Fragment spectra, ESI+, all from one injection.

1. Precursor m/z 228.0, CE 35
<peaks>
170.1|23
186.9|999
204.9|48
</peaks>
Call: Reads as inorganic or metal-containing ion. Estimated probability 0.65. The spectrum may be mixed. Retention time: 2413 s.

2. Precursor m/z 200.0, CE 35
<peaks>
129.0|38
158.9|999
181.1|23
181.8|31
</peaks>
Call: Reads as inorganic or metal-containing ion. Estimated probability 0.65. The spectrum may be mixed. Retention time: 2518 s.

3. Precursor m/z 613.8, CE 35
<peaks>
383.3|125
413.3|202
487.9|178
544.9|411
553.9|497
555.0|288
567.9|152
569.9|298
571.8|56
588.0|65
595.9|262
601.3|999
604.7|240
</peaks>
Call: Reads as inorganic or metal-containing ion. Estimated probability 0.65. Retention time: 2405 s.

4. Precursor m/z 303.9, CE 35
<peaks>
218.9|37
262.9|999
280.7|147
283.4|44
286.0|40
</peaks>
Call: Reads as inorganic or metal-containing ion. Estimated probability 0.65. Retention time: 2286 s.

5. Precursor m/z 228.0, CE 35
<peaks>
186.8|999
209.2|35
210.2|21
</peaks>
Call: Reads as inorganic or metal-containing ion. Estimated probability 0.65. Retention time: 2274 s.

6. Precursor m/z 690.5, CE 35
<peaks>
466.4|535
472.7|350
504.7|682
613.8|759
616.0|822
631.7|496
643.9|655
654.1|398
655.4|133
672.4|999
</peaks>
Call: Reads as inorganic or metal-containing ion. Estimated probability 0.65. Retention time: 2338 s.

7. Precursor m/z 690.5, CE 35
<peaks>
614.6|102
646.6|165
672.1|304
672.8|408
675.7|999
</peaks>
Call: Reads as inorganic or metal-containing ion. Estimated probability 0.65. Retention time: 2291 s.

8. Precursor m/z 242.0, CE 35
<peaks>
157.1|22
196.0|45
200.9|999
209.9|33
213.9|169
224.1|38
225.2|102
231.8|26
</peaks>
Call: Reads as inorganic or metal-containing ion. Estimated probability 0.65. Retention time: 2495 s.

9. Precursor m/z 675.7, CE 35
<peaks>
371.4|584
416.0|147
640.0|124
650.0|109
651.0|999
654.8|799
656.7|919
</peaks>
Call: Reads as inorganic or metal-containing ion. Estimated probability 0.65. Retention time: 2281 s.

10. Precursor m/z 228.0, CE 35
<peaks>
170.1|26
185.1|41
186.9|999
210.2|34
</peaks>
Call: Reads as inorganic or metal-containing ion. Estimated probability 0.80. Retention time: 2352 s.

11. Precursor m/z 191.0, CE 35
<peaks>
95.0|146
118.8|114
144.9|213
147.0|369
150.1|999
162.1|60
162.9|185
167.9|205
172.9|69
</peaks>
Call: Reads as inorganic or metal-containing ion. Estimated probability 0.65. The spectrum may be mixed. Retention time: 2496 s.

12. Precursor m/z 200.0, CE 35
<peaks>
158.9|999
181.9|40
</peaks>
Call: Reads as inorganic or metal-containing ion. Estimated probability 0.65. Retention time: 2272 s.

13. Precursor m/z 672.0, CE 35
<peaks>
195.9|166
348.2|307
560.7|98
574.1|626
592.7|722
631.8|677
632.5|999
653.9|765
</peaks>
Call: Reads as inorganic or metal-containing ion. Estimated probability 0.65. Retention time: 2275 s.

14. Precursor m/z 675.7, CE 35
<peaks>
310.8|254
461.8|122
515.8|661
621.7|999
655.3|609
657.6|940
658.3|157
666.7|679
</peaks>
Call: Reads as inorganic or metal-containing ion. Estimated probability 0.65. Retention time: 2346 s.

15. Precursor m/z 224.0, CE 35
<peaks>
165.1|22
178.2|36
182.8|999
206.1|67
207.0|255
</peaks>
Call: Reads as inorganic or metal-containing ion. This scan alone may not settle the call. Estimated probability 0.78. The spectrum may be mixed. Retention time: 2393 s.

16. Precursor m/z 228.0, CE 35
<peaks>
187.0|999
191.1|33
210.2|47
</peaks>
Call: Reads as inorganic or metal-containing ion. Estimated probability 0.65. Retention time: 2298 s.

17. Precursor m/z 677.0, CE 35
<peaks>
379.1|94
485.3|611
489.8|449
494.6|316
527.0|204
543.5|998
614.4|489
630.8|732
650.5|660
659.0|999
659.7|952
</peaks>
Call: Reads as inorganic or metal-containing ion. Estimated probability 0.65. Retention time: 2335 s.

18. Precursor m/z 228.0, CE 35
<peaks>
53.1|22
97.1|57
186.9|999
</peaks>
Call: Reads as inorganic or metal-containing ion. Estimated probability 0.65. Retention time: 2486 s.

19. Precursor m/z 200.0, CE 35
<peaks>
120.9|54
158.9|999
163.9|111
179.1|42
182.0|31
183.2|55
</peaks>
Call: Reads as inorganic or metal-containing ion. Estimated probability 0.65. Retention time: 2240 s.

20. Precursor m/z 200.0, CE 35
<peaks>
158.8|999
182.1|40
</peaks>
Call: Reads as inorganic or metal-containing ion. Estimated probability 0.65. The spectrum may be mixed. Retention time: 2345 s.

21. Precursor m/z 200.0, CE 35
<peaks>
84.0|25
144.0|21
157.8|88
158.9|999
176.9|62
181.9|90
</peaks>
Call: Reads as inorganic or metal-containing ion. Estimated probability 0.65. Retention time: 2426 s.

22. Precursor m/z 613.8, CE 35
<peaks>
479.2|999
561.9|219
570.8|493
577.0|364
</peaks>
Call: Reads as inorganic or metal-containing ion. Estimated probability 0.65. The spectrum may be mixed. Retention time: 2468 s.

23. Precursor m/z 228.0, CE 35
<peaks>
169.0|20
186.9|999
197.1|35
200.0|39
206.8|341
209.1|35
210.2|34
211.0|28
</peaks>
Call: Reads as inorganic or metal-containing ion. Estimated probability 0.65. Retention time: 2448 s.

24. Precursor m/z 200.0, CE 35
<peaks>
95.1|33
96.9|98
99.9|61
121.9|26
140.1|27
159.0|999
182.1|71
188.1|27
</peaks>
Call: Reads as inorganic or metal-containing ion. Estimated probability 0.65. Retention time: 2319 s.

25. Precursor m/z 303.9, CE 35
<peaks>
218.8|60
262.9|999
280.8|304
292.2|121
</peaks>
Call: Reads as inorganic or metal-containing ion. Estimated probability 0.65. Retention time: 2503 s.

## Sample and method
Acquired on: LTQ-FT (Thermo Fisher Scientific)
This injection: blank or medium control
Title: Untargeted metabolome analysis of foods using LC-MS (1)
